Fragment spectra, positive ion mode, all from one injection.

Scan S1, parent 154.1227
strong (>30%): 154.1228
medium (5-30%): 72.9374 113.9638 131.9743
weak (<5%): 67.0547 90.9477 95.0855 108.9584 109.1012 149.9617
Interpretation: Composition C9H16NO+; not identified further. RT 65 s.

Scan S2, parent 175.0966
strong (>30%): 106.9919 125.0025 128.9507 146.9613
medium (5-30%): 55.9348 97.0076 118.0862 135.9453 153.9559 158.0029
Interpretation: Ion formula probably C8H15O4+. This spectrum alone may not be enough to confirm it. Some main peaks are unassigned, so the spectrum may be mixed. RT 85 s.

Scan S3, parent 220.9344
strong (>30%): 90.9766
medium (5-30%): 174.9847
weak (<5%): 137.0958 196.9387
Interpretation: Reads as inorganic or metal-containing ion. A better scan would help confirm this. Estimated probability 0.78. RT 130 s.

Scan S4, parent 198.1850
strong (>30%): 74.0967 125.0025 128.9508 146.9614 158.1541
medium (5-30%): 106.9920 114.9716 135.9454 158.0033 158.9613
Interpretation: Ion formula probably C12H24NO+. This spectrum alone may not be enough to confirm it. Some main peaks are unassigned, so the spectrum may be mixed. RT 273 s.

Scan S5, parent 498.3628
strong (>30%): 59.0495 [C3H7O+] 90.9766 115.0754 [C6H11O2+]
medium (5-30%): 57.0338 [C3H5O+] 80.9479 97.0649 [C6H9O+] 117.0908 [C6H13O2+] 158.9639 175.1327 [C9H19O3+] 226.9507
Interpretation: Likely formula C24H48O9 ([M+NH4]+, ion C24H52NO9+). Likely class: Organooxygen compounds. Estimated probability 0.84. RT 282 s.

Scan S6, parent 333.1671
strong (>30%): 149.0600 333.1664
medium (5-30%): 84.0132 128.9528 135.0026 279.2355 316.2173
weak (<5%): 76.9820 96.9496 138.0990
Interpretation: Ion formula probably C17H26NaO5+. Another ion of the same compound would help confirm this. RT 308 s.

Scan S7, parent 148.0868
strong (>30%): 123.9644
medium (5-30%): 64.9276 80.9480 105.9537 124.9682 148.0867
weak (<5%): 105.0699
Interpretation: Composition C8H10N3+; not identified further. Another ion of the same compound would help confirm this. Some main peaks are unassigned, so the spectrum may be mixed. RT 521 s.

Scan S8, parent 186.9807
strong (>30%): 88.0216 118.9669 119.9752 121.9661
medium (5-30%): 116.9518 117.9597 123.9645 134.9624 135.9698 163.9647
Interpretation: Reads as inorganic or metal-containing ion. Estimated probability 0.80. RT 522 s.

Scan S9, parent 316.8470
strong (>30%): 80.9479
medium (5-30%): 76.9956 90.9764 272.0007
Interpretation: Reads as inorganic or metal-containing ion. Estimated probability 0.65. RT 569 s.

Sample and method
Mass spectrometer: Q Exactive
Study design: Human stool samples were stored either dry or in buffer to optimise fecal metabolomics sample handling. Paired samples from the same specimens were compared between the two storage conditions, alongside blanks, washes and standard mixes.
Run type: blank
Method: C18 RP UHPLC positive, Q Exactive
Study: Neurogerm Core buffer-stored samples.
Tags: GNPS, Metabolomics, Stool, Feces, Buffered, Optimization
